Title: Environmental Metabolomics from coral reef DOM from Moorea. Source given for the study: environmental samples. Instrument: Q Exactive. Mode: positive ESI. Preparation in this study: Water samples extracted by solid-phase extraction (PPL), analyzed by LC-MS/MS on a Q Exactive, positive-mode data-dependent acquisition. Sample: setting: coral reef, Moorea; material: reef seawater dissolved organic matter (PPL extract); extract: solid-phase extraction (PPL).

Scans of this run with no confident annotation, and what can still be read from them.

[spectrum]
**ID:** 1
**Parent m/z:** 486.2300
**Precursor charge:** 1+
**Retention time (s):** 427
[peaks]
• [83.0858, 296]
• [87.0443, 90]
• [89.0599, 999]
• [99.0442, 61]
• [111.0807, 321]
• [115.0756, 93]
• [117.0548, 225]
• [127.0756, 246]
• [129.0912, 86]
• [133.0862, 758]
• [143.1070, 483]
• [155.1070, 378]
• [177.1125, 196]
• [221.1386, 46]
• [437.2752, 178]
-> Small ions: 155.1070 C9H15O2+, 143.1070 C8H15O2+, 133.0862 C6H13O3+, 129.0912 C7H13O2+, 127.0756 C7H11O2+, 117.0548 C5H9O3+, 115.0756 C6H11O2+, 111.0807 C7H11O+, 99.0442 C5H7O2+, 89.0599 C4H9O2+, 87.0443 C4H7O2+, 83.0858 C6H11+. Commonly read as 133.0862 (polyethylene glycol unit), 89.0599 (polyethylene glycol unit), though other structures fit.

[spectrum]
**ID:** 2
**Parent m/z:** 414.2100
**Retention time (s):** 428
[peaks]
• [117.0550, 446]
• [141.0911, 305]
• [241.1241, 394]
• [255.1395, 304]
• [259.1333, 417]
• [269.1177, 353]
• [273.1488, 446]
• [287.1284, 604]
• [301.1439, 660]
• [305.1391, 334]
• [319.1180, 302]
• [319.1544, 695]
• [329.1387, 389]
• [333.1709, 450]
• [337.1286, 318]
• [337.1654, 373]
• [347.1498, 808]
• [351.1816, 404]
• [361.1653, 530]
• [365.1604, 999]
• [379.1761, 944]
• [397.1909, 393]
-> Small ions: 141.0911 C8H13O2+, 117.0550 C5H9O3+.

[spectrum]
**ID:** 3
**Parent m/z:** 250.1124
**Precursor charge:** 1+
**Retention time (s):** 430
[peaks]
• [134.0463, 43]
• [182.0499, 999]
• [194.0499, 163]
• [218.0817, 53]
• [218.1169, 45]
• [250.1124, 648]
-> Tentatively N-(3-methylbut-2-enyl)-2-methylsulfanyl-7H-purin-6-amine, CSc1nc(NCC=C(C)C)c2[nH]cnc2n1 (C11H15N5S, [M+H]+). Confidence 0.58.
Ranked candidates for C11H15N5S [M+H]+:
  N-(3-methylbut-2-enyl)-2-methylsulfanyl-7H-purin-6-amine, CSc1nc(NCC=C(C)C)c2[nH]cnc2n1 (58%)
  other (42%)
Assigned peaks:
  250.1124 precursor
  194.0499 C7H8N5S+ (C4H8 lost)
  182.0499 C6H8N5S+ (C5H8 lost)
  134.0463 C5H4N5+

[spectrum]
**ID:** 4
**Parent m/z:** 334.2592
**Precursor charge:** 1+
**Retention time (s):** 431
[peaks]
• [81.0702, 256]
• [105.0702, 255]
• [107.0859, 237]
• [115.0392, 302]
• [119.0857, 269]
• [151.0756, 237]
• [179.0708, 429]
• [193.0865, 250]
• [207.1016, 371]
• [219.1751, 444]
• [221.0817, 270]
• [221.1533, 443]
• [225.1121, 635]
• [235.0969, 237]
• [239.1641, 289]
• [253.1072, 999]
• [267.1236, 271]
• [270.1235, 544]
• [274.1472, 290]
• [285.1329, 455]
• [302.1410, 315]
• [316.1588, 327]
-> Best ion formula, uncertain: C17H36NO5+. This scan alone may not settle the call.

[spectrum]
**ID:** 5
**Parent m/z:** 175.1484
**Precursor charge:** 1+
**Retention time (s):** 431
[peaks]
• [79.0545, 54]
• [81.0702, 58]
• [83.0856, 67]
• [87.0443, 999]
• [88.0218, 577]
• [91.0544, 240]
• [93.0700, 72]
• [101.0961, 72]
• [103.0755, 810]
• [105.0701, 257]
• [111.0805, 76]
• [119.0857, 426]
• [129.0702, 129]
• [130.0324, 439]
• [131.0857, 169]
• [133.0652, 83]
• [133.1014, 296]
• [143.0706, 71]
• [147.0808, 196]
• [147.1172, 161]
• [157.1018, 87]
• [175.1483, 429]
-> Composition C13H19+; not identified further.

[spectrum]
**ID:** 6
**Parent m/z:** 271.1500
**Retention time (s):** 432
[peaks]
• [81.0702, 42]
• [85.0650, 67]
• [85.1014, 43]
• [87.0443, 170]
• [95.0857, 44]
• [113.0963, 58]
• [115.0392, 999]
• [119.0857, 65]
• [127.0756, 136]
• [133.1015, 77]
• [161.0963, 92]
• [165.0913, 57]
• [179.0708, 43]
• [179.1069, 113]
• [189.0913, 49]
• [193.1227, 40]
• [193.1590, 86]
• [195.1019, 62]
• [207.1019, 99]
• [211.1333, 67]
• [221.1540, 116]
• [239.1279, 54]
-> Small ions: 133.1015 C10H13+, 119.0857 C9H11+, 113.0963 C7H13O+, 87.0443 C4H7O2+, 85.0650 C5H9O+.

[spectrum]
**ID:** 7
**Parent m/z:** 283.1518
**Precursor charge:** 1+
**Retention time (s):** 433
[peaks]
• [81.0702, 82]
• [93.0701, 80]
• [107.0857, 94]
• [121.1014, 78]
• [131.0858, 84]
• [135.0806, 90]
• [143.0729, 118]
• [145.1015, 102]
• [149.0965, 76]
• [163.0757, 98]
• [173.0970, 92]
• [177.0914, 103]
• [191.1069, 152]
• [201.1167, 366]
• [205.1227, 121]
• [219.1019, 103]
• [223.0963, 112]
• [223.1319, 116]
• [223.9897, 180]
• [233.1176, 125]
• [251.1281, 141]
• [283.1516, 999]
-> Small ions: 145.1015 C11H13+, 131.0858 C10H11+, 121.1014 C9H13+, 107.0857 C8H11+, 93.0701 C7H9+, 81.0702 C6H9+.

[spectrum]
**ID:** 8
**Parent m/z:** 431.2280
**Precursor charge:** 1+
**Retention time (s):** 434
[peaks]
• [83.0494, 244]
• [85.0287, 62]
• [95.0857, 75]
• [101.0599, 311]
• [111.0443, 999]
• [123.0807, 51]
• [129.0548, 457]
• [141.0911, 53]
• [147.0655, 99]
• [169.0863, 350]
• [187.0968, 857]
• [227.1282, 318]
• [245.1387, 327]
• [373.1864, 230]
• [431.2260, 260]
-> Ion C21H35O9+, likely [M+H]+ of C21H34O9; structure open. Confidence 0.84.
Assigned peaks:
  431.2260 precursor
  373.1864 C18H29O8+ (C3H6O lost)
  245.1387 C12H21O5+
  227.1282 C12H19O4+
  187.0968 C9H15O4+
  169.0863 C9H13O3+
  147.0655 C6H11O4+
  141.0911 C8H13O2+
  129.0548 C6H9O3+
  123.0807 C8H11O+
  111.0443 C6H7O2+
  101.0599 C5H9O2+
  95.0857 C7H11+
  85.0287 C4H5O2+
  83.0494 C5H7O+

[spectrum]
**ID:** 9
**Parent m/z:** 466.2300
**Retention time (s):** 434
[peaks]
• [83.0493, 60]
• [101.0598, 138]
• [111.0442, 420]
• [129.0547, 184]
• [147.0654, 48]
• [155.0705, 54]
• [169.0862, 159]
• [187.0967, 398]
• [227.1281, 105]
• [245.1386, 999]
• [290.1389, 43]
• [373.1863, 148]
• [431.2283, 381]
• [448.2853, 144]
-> Best ion formula, uncertain: C20H36NO11+. Confidence 0.68.
Ranked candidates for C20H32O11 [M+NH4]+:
  CC(O)CC(=O)OC(C)CC(=O)OC(C)CC(=O)OC(C)CC(=O)OC(C)CC(=O)O (36%)
  other (64%)
Assigned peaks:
  373.1863 C18H29O8+ (C2H7NO3 lost)
  245.1386 C12H21O5+
  227.1281 C12H19O4+
  187.0967 C9H15O4+
  169.0862 C9H13O3+
  155.0705 C8H11O3+
  147.0654 C6H11O4+
  129.0547 C6H9O3+
  111.0442 C6H7O2+
  101.0598 C5H9O2+
  83.0493 C5H7O+

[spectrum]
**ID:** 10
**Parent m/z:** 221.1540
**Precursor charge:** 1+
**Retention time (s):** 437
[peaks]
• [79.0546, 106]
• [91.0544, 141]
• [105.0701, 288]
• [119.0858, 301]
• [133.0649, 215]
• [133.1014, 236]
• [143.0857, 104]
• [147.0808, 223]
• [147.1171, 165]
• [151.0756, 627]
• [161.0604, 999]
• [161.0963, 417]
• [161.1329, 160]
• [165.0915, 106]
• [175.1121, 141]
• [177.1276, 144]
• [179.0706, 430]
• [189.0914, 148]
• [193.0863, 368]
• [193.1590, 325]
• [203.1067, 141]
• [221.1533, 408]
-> Composition C14H21O2+; not identified further. Confidence 1.00.
Assigned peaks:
  221.1533 precursor
  193.1590 C13H21O+ (CO lost)
  177.1276 C12H17O+ (C2H4O lost)
  175.1121 C12H15O+ (C2H6O lost)
  165.0915 C10H13O2+ (C4H8 lost)
  161.1329 C12H17+ (C2H4O2 lost)
  161.0963 C11H13O+ (C3H8O lost)
  151.0756 C9H11O2+ (C5H10 lost)
  147.1171 C11H15+ (C3H6O2 lost)
  147.0808 C10H11O+ (C4H10O lost)
  143.0857 C11H11+ (C3H10O2 lost)
  133.1014 C10H13+ (C4H8O2 lost)
  133.0649 C9H9O+ (C5H12O lost)
  119.0858 C9H11+
  105.0701 C8H9+
  91.0544 C7H7+
  79.0546 C6H7+

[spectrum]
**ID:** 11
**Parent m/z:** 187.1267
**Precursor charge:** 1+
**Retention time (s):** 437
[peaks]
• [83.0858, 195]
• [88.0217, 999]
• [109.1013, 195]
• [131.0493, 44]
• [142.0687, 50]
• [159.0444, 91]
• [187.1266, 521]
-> [M+H]+ of C9H18N2S, probably 3-cyclohexyl-1,1-dimethylthiourea, CN(C)C(=S)NC1CCCCC1. Confidence 0.73.
Ranked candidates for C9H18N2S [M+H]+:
  3-cyclohexyl-1,1-dimethylthiourea, CN(C)C(=S)NC1CCCCC1 (73%)
  other (27%)
Assigned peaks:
  187.1266 precursor
  142.0687 C7H12NS+ (C2H7N lost)
  109.1013 C8H13+ (CH6N2S lost)
  88.0217 C3H6NS+ (C6H13N lost)
  83.0858 C6H11+

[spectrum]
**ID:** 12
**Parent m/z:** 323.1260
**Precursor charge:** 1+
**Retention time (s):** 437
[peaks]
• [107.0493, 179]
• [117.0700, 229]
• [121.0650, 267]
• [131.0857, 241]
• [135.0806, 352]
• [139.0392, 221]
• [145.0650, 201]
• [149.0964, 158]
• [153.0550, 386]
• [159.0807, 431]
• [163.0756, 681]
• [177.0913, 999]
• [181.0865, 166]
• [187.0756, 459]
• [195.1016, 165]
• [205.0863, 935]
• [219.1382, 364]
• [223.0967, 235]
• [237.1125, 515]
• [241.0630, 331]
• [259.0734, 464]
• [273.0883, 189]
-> Best ion formula, uncertain: C18H20NaO4+. Another ion of the same compound would help confirm this. Confidence 0.88.
Assigned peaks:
  237.1125 C13H17O4+ (C5H3Na lost)
  223.0967 C12H15O4+
  219.1382 C14H19O2+
  205.0863 C12H13O3+
  195.1016 C11H15O3+
  187.0756 C12H11O2+
  181.0865 C10H13O3+
  177.0913 C11H13O2+
  163.0756 C10H11O2+
  159.0807 C11H11O+
  153.0550 C8H9O3+
  149.0964 C10H13O+
  145.0650 C10H9O+
  139.0392 C7H7O3+
  135.0806 C9H11O+
  131.0857 C10H11+
  121.0650 C8H9O+
  117.0700 C9H9+
  107.0493 C7H7O+

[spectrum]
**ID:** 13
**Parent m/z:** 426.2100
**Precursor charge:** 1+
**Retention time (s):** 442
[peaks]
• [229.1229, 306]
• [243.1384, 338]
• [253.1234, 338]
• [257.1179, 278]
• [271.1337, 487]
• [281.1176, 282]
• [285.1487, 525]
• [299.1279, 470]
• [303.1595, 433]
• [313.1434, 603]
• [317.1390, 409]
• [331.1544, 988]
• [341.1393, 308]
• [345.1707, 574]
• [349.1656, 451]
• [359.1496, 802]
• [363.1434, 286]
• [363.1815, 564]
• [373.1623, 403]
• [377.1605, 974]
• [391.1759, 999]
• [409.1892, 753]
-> Unassigned.

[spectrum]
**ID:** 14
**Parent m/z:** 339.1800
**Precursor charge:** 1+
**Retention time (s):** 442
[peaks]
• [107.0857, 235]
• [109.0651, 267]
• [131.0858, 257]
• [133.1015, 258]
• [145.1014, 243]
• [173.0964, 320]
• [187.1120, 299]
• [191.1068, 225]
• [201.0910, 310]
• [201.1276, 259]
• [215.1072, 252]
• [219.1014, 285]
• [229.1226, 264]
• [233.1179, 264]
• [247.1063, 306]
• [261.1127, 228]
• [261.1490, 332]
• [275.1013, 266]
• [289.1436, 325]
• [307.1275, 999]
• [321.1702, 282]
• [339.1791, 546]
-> Composition C18H27O6+; not identified further. Another ion of the same compound would help confirm this. Confidence 0.91.
Assigned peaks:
  339.1791 precursor
  321.1702 C18H25O5+ (H2O lost)
  289.1436 C17H21O4+ (CH6O2 lost)
  261.1490 C16H21O3+ (C2H6O3 lost)
  261.1127 C15H17O4+ (C3H10O2 lost)
  233.1179 C14H17O3+
  229.1226 C15H17O2+
  219.1014 C13H15O3+
  201.1276 C14H17O+
  191.1068 C12H15O2+
  187.1120 C13H15O+
  173.0964 C12H13O+
  145.1014 C11H13+
  133.1015 C10H13+
  131.0858 C10H11+
  109.0651 C7H9O+
  107.0857 C8H11+

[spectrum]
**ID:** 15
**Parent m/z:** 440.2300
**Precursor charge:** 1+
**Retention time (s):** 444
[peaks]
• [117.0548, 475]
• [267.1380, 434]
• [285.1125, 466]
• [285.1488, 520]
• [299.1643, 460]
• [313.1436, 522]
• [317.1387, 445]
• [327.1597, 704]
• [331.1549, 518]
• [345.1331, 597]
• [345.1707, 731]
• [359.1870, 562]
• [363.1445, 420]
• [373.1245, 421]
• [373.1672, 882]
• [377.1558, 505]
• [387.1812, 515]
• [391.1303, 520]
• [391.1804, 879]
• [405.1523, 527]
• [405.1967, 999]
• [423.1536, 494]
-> Ion C22H34NO8+, likely [M+NH4]+ of C22H30O8; structure open. Confidence 0.96.
Assigned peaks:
  387.1812 C22H27O6+ (2 H2O + NH3 lost)
  363.1445 C19H23O7+ (C3H11NO lost)
  359.1870 C21H27O5+ (CH7NO3 lost)
  345.1707 C20H25O5+ (C2H9NO3 lost)
  345.1331 C19H21O6+ (C3H13NO2 lost)
  331.1549 C19H23O5+
  327.1597 C20H23O4+
  313.1436 C19H21O4+
  299.1643 C19H23O3+
  117.0548 C5H9O3+

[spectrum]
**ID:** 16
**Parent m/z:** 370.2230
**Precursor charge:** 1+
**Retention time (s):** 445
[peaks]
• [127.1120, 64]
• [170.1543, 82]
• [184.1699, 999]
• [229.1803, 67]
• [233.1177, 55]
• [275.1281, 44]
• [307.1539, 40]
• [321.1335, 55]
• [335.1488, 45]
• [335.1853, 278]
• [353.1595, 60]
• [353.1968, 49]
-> Best ion formula, uncertain: C19H32NO6+. Confidence 0.82.
Assigned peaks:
  353.1968 C19H29O6+ (NH3 lost)
  335.1853 C19H27O5+ (H2O + NH3 lost)
  307.1539 C17H23O5+ (C2H9NO lost)
  275.1281 C16H19O4+ (C3H13NO2 lost)
  229.1803 C13H25O3+
  184.1699 C11H22NO+
  170.1543 C10H20NO+
  127.1120 C8H15O+

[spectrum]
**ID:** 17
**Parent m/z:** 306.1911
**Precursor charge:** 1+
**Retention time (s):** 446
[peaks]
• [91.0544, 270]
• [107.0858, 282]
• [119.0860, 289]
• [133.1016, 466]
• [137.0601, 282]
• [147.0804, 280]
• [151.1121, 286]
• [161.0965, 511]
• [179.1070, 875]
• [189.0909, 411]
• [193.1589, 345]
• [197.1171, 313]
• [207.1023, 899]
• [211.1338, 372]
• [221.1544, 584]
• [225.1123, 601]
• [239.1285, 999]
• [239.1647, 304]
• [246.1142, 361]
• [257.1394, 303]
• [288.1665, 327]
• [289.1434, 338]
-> Best ion formula, uncertain: C14H28NO6+. Another ion of the same compound would help confirm this. Confidence 0.89.
Assigned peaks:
  257.1394 C13H21O5+ (CH7NO lost)
  239.1285 C13H19O4+ (CH9NO2 lost)
  225.1123 C12H17O4+ (C2H11NO2 lost)
  211.1338 C12H19O3+ (C2H9NO3 lost)
  207.1023 C12H15O3+ (C2H13NO3 lost)
  197.1171 C11H17O3+
  193.1589 C13H21O+
  189.0909 C12H13O2+
  179.1070 C11H15O2+
  161.0965 C11H13O+
  151.1121 C10H15O+
  147.0804 C10H11O+
  137.0601 C8H9O2+
  133.1016 C10H13+
  119.0860 C9H11+
  107.0858 C8H11+
  91.0544 C7H7+

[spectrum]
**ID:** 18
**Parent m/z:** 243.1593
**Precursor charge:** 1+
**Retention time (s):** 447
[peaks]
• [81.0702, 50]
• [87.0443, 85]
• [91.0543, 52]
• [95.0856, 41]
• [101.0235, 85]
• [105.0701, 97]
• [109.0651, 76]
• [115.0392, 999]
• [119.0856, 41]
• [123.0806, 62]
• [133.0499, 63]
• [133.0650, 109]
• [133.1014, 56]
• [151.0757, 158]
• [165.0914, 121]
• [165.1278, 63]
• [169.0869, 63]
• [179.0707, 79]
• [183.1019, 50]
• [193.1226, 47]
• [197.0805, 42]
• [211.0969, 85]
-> Ion C13H23O4+, likely [M+H]+ of C13H22O4; structure open. Confidence 0.86.
Assigned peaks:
  193.1226 C12H17O2+ (CH6O2 lost)
  183.1019 C10H15O3+ (C3H8O lost)
  169.0869 C9H13O3+ (C4H10O lost)
  165.1278 C11H17O+ (C2H6O3 lost)
  165.0914 C10H13O2+ (C3H10O2 lost)
  133.1014 C10H13+
  133.0650 C9H9O+
  133.0499 C5H9O4+
  123.0806 C8H11O+
  119.0856 C9H11+
  115.0392 C5H7O3+
  109.0651 C7H9O+
  105.0701 C8H9+
  101.0235 C4H5O3+
  95.0856 C7H11+
  91.0543 C7H7+
  87.0443 C4H7O2+
  81.0702 C6H9+

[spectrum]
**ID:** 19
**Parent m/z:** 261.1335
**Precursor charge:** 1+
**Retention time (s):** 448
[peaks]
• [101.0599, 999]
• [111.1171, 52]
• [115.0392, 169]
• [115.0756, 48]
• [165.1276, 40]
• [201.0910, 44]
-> Best ion formula, uncertain: C12H21O6+. Confidence 0.54.
Assigned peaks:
  165.1276 C11H17O+ (CH4O5 lost)
  115.0756 C6H11O2+
  115.0392 C5H7O3+
  111.1171 C8H15+
  101.0599 C5H9O2+

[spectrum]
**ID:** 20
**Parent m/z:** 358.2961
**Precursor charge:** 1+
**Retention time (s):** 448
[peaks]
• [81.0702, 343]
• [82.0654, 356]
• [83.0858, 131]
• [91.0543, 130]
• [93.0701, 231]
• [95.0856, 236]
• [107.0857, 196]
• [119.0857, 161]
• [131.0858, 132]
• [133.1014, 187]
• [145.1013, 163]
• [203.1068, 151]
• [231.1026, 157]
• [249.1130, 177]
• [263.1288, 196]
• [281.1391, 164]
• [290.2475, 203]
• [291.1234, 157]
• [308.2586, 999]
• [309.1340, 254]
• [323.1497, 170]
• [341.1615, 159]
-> Best ion formula, uncertain: C20H40NO4+. Confidence 0.80.
Assigned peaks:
  308.2586 C19H34NO2+ (CH6O2 lost)
  290.2475 C19H32NO+ (CH8O3 lost)
  145.1013 C11H13+
  133.1014 C10H13+
  131.0858 C10H11+
  119.0857 C9H11+
  107.0857 C8H11+
  95.0856 C7H11+
  93.0701 C7H9+
  91.0543 C7H7+
  83.0858 C6H11+
  82.0654 C5H8N+
  81.0702 C6H9+

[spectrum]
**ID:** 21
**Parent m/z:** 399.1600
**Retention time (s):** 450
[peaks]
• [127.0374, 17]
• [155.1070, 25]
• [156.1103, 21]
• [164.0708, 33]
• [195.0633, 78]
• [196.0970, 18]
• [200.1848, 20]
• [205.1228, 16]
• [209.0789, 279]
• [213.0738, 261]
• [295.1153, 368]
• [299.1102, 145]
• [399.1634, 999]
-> Small ions: 155.1070 C9H15O2+.

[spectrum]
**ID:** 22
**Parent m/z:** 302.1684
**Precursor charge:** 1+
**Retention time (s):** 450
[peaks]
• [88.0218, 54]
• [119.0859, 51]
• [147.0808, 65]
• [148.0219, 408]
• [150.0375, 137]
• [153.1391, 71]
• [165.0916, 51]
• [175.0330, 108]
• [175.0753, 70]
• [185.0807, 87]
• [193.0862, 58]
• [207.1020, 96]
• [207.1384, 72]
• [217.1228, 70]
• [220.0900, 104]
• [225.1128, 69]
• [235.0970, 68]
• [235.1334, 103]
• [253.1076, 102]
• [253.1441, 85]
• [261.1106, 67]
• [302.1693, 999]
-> Small ions: 119.0859 C9H11+.
